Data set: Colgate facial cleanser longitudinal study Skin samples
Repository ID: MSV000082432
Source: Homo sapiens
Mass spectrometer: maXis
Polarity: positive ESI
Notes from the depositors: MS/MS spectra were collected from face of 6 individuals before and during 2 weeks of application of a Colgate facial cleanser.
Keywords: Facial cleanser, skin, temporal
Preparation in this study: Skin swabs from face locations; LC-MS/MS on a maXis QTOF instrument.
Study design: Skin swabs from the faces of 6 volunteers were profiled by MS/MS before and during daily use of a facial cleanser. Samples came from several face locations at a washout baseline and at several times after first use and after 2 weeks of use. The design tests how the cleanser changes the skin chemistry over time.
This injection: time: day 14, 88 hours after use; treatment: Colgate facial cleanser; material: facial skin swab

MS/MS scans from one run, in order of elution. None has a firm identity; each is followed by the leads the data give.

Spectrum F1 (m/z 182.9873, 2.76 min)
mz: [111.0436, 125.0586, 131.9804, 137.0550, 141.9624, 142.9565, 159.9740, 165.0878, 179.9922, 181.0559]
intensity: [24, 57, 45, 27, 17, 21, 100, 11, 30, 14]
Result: Ion formula probably C9H4NaOS+. Some main peaks are unassigned, so the spectrum may be mixed.

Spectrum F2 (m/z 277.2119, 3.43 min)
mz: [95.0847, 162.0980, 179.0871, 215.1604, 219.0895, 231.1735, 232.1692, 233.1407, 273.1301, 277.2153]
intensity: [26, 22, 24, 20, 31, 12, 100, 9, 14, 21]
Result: Ion formula probably C16H30NaO2+. This ion alone may not settle the call. Some main peaks are unassigned, so the spectrum may be mixed.

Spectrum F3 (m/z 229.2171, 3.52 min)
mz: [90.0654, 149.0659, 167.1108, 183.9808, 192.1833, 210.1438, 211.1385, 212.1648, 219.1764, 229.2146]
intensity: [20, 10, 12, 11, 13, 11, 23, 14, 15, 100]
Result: Ion formula probably C14H29O2+. A better scan would help confirm this. Some main peaks are unassigned, so the spectrum may be mixed.

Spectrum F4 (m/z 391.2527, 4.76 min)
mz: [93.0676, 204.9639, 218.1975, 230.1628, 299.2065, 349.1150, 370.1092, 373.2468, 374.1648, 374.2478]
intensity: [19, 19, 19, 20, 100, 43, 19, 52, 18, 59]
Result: No annotation.

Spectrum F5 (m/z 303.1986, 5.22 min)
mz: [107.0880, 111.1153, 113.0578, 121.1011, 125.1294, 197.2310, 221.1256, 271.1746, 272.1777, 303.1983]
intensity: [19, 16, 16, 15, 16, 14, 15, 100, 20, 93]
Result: Fragments with one fitting formula: 111.1153 C8H15+.

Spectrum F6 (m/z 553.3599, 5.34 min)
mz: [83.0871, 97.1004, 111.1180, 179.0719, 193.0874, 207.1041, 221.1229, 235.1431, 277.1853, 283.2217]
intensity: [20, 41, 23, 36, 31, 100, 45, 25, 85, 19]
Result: The ion at 277.1853 would be the monomer if this is a proton-bound dimer. Fragments with one fitting formula: 97.1004 C7H13+.

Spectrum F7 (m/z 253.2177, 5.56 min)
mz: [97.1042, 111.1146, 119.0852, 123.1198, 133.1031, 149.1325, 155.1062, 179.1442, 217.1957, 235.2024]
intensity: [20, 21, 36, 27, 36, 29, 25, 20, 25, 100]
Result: Composition C16H29O2+; not identified further. A better scan would help confirm this. Some main peaks are unassigned, so the spectrum may be mixed.

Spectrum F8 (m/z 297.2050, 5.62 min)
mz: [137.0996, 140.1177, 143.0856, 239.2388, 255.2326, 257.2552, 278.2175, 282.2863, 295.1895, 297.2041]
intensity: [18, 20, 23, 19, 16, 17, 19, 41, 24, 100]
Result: Composition C15H30NaO4+; not identified further. This ion alone may not settle the call.
